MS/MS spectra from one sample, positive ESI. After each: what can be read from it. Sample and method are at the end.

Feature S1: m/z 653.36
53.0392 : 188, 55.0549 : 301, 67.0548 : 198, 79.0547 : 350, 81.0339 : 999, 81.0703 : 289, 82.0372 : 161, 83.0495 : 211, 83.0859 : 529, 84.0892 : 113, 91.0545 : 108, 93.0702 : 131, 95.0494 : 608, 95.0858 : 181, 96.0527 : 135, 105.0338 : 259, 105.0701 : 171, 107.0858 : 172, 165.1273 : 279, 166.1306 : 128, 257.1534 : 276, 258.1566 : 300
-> Low-mass fragments fit 95.0494 C6H7O+, 83.0859 C6H11+, 81.0703 C6H9+, 81.0339 C5H5O+, 79.0547 C6H7+. It comes off at 8.0 min.

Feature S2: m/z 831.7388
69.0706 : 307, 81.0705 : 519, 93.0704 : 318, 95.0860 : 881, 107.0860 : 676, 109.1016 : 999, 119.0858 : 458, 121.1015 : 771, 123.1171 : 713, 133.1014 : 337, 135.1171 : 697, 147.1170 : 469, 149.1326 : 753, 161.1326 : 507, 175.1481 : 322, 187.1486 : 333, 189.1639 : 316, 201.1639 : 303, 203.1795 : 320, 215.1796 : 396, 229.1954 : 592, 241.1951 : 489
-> Low-mass fragments fit 149.1326 C11H17+, 109.1016 C8H13+, 107.0860 C8H11+, 95.0860 C7H11+, 81.0705 C6H9+. It comes off at 7.9 min.

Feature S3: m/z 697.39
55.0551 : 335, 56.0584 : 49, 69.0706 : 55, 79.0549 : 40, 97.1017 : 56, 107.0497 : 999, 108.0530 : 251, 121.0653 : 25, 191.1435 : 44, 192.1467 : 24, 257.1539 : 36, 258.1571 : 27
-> Low-mass fragments fit 107.0497 C7H7O+, 97.1017 C7H13+. It comes off at 7.9 min.

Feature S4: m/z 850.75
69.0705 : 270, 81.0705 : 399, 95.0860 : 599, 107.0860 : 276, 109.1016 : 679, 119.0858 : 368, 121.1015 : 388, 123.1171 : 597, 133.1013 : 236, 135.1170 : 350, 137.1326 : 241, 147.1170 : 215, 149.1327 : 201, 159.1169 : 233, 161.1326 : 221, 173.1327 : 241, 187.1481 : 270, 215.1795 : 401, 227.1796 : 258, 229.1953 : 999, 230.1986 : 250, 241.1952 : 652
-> Low-mass fragments fit 119.0858 C9H11+, 109.1016 C8H13+, 107.0860 C8H11+, 95.0860 C7H11+, 81.0705 C6H9+. It comes off at 7.9 min.

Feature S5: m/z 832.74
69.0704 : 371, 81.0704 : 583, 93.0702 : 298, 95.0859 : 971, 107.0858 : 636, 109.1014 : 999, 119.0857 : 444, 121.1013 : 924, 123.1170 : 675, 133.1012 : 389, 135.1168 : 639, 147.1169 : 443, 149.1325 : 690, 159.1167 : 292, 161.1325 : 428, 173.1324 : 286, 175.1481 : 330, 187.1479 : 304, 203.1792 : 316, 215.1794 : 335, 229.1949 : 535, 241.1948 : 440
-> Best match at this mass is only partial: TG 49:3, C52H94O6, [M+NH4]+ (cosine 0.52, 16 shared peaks). Low-mass fragments fit 149.1325 C11H17+, 109.1014 C8H13+, 107.0858 C8H11+, 95.0859 C7H11+, 81.0704 C6H9+. It comes off at 7.9 min.

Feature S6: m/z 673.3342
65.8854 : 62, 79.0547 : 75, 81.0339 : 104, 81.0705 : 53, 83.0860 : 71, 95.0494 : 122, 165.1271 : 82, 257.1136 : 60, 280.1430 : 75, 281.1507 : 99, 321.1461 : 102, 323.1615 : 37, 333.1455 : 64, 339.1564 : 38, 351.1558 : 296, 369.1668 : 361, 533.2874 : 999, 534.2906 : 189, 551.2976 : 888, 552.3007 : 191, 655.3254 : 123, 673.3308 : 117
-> Low-mass fragments fit 165.1271 C11H17O+, 95.0494 C6H7O+, 83.0860 C6H11+, 81.0339 C5H5O+, 79.0547 C6H7+. It comes off at 7.9 min.

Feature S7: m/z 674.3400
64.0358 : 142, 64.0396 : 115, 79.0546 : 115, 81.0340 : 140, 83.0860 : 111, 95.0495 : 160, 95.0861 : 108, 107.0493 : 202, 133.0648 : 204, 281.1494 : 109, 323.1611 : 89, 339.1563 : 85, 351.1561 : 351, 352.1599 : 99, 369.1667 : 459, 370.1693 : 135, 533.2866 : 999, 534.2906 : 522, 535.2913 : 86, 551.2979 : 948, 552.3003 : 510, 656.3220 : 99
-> Low-mass fragments fit 107.0493 C7H7O+, 95.0495 C6H7O+, 83.0860 C6H11+, 81.0340 C5H5O+, 79.0546 C6H7+. It comes off at 8.0 min.

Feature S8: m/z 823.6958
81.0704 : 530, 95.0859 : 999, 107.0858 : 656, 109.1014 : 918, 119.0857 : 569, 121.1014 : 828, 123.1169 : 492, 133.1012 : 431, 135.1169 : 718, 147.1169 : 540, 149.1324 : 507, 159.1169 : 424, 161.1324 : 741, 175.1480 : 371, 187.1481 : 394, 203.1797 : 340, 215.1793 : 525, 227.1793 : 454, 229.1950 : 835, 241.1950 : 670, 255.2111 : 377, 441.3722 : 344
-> Low-mass fragments fit 161.1324 C12H17+, 119.0857 C9H11+, 109.1014 C8H13+, 107.0858 C8H11+, 95.0859 C7H11+. It comes off at 8.0 min.

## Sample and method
Organism or sample type: Euphorbiaceae
Acquired on: Q-Exactive Plus
Preparation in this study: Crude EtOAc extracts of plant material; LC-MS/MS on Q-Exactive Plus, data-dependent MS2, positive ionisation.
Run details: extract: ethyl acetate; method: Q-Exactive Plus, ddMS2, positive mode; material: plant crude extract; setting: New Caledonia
Title: New Caledonian Euphorbiaceae part2
